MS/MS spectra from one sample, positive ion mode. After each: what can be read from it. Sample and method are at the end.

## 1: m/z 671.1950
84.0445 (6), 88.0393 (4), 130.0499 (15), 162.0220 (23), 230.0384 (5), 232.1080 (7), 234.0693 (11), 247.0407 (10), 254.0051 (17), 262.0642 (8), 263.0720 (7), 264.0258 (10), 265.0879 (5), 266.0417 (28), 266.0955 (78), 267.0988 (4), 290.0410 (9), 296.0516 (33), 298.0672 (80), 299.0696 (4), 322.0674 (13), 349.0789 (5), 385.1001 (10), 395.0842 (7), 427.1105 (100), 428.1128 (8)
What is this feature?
By mass alone: 130.0499 C5H8NO3+, 84.0445 C4H6NO+. Retention time: 182 s.

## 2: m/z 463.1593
133.0648 (30, C9H9O+), 167.0704 (100, C9H11O3+), 168.0737 (3), 287.1273 (29, C17H19O4+)
Annotation?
Tentative composition C23H27O10+. Retention time: 191 s.

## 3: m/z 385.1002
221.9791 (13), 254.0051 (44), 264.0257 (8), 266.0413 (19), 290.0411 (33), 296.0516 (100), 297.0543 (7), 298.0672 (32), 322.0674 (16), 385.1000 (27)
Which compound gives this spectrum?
Candidate ion formulas, none certain: C12H22N2O10P+ 0.73. If right, neutral C12H21N2O10P, [M+H]+. Assuming C12H22N2O10P+: fragment formulas: 322.0674 C11H17NO8P+, 298.0672 C9H17NO8P+, 296.0516 C9H15NO8P+, 290.0411 C10H13NO7P+, 266.0413 C8H13NO7P+, 264.0257 C8H11NO7P+, 254.0051 C6H9NO8P+, 221.9791 C5H5NO7P+. Retention time: 187 s.

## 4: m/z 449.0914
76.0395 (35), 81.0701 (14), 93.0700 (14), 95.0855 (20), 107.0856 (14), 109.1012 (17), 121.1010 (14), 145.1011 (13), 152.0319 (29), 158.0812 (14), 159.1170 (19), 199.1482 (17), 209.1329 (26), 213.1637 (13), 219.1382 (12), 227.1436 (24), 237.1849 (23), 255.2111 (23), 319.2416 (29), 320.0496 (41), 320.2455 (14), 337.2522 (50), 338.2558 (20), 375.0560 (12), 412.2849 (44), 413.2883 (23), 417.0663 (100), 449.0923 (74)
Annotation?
Losses from the precursor: CH4O to 417.0663, C5H7NO3 to 320.0496. By mass alone: 159.1170 C12H15+, 158.0812 C7H12NO3+, 145.1011 C11H13+, 121.1010 C9H13+, 109.1012 C8H13+, 107.0856 C8H11+, 95.0855 C7H11+, 93.0700 C7H9+, 81.0701 C6H9+, 76.0395 C2H6NO2+. Retention time: 210 s.

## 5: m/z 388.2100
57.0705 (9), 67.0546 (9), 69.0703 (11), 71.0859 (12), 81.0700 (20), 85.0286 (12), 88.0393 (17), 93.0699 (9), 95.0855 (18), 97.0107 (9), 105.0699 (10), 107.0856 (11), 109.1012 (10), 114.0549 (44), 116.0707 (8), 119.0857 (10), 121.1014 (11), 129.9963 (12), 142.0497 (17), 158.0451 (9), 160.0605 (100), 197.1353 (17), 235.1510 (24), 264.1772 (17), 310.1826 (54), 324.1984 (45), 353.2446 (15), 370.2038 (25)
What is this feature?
By mass alone: 142.0497 C6H8NO3+, 121.1014 C9H13+, 119.0857 C9H11+, 116.0707 C5H10NO2+, 114.0549 C5H8NO2+, 109.1012 C8H13+, 107.0856 C8H11+, 105.0699 C8H9+, 95.0855 C7H11+, 93.0699 C7H9+, 88.0393 C3H6NO2+, 85.0286 C4H5O2+, 81.0700 C6H9+, 71.0859 C5H11+, 69.0703 C5H9+, 67.0546 C5H7+, 57.0705 C4H9+. Retention time: 246 s.

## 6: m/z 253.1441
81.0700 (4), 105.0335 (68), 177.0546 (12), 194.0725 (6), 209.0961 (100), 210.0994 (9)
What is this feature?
Tentative composition C14H21O4+. This scan alone may not settle the call. Some main peaks are unassigned, so the spectrum may be mixed. Retention time: 288 s.

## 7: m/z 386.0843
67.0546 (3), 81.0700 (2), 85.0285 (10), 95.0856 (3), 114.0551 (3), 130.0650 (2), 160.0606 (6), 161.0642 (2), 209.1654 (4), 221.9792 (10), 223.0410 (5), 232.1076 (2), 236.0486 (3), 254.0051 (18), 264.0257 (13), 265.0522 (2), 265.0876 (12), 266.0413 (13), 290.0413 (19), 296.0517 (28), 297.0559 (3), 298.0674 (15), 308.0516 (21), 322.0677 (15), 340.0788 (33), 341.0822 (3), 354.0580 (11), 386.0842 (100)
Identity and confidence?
Candidate ion formulas, none certain: C15H20N3O5S2+ 0.88. If right, neutral C15H19N3O5S2, [M+H]+. Assuming C15H20N3O5S2+: peaks explained: 354.0580 C14H16N3O4S2+, 340.0788 C14H18N3O3S2+, 322.0677 C14H16N3O2S2+, 308.0516 C13H14N3O2S2+, 298.0674 C12H16N3O2S2+, 296.0517 C12H14N3O2S2+, 290.0413 C13H12N3OS2+, 266.0413 C11H12N3OS2+, 265.0522 C13H13O4S+, 264.0257 C11H10N3OS2+, 254.0051 C9H8N3O2S2+, 236.0486 C10H10N3O2S+, 232.1076 C12H14N3O2+, 160.0606 C6H10NO4+, 130.0650 C9H8N+, 114.0551 C5H8NO2+, 95.0856 C7H11+, 85.0285 C4H5O2+, 81.0700 C6H9+, 67.0546 C5H7+. Losses from the precursor: CH4O to 354.0580, CH2O2 to 340.0788, CH2O2 + H2O to 322.0677. Retention time: 216 s.

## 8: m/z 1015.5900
70.0655 (5), 86.0967 (4), 157.0108 (4, C4H6NaO5+), 163.0005 (19, C6H4NaO4+), 181.0109 (5, C6H6NaO5+), 199.0213 (100, C6H8NaO6+), 217.0325 (12, C6H10NaO7+), 285.2577 (5, C21H33+), 519.2929 (95), 520.2955 (12)
Identity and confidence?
Tentatively Pregnanediol glucuronide, CC(O)C1CCC2C3CCC4CC(OC5OC(C(=O)O)C(O)C(O)C5O)CCC4(C)C3CCC12C or a related isomer (C27H44O8, [2M+Na]+). Class: Steroids and steroid derivatives. Another ion of the same compound would help confirm this. Retention time: 251 s.

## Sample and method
Organism or sample type: Homo sapiens
Instrument: Q Exactive
This injection: extract: methanol; method: C18 positive ESI, Q Exactive; clinical group: healthy; material: urine
Title: Amerindians UrbanizationGradient
